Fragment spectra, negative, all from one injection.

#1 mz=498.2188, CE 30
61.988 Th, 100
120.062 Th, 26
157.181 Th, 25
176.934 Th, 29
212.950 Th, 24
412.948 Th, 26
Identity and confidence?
Ranked ion formulas (unconfirmed): C20H36NO13- (28% of fragment height). Eluted at 28.0 min.

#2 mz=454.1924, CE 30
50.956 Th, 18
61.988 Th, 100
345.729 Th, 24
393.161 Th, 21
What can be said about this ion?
Tentative composition C18H32NO12-. Confidence 0.64. Eluted at 28.3 min.

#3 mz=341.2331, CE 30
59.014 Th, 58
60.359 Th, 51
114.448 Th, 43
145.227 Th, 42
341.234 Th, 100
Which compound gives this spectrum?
Tentative composition C19H33O5-. A better scan would help confirm this. The spectrum may be mixed. Eluted at 28.6 min.

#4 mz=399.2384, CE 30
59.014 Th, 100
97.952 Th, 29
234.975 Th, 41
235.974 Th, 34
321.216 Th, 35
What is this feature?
Tentative composition C21H35O7-. Some main peaks are unassigned, so the spectrum may be mixed. The spectrum may be mixed. Eluted at 28.8 min.

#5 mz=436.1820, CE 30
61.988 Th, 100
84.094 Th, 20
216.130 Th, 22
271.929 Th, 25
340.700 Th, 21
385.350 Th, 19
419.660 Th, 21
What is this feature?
Tentative composition C18H30NO11-. This ion alone may not settle the call. Confidence 0.58. Eluted at 29.2 min.

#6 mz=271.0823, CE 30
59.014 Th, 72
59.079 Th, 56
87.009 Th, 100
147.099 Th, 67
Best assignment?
Tentative composition C12H15O7-. Confidence 0.61. The spectrum may be mixed. Eluted at 29.2 min.
Peak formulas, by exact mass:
- 59.014 C2H3O2-
- 87.009 C3H3O3- loss of C9H12O4

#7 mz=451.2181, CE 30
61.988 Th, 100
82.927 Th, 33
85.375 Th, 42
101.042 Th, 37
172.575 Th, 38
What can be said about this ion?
Tentative composition C20H35O11-. This ion alone may not settle the call. Some main peaks are unassigned, so the spectrum may be mixed. The spectrum may be mixed. Eluted at 29.7 min.

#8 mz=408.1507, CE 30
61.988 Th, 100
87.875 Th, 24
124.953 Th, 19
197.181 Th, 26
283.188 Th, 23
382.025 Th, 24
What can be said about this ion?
Ranked ion formulas (unconfirmed): C16H26NO11- (29% of fragment height). Eluted at 29.9 min.

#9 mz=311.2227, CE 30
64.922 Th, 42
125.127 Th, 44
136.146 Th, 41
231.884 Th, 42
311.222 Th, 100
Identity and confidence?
Composition C18H31O4-; not identified further. A better scan would help confirm this. The spectrum may be mixed. Eluted at 29.9 min.

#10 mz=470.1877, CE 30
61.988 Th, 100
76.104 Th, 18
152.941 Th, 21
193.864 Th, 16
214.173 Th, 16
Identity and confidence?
Ranked ion formulas (unconfirmed): C18H32NO13- (52% of fragment height). Eluted at 29.9 min.

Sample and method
Organism: Caenorhabditis elegans
Mass spectrometer: Thermo Orbitrap ID-X Tribrid
Medium: NGM plates with OP50, 51 mM NaCl
Material: whole worms (day 1 adults)
Time: day 1 adult
Genotype: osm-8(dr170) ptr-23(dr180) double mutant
Method: negative mode lipidomics, C18
Run details: sample source: C.Elegans tissue
Project: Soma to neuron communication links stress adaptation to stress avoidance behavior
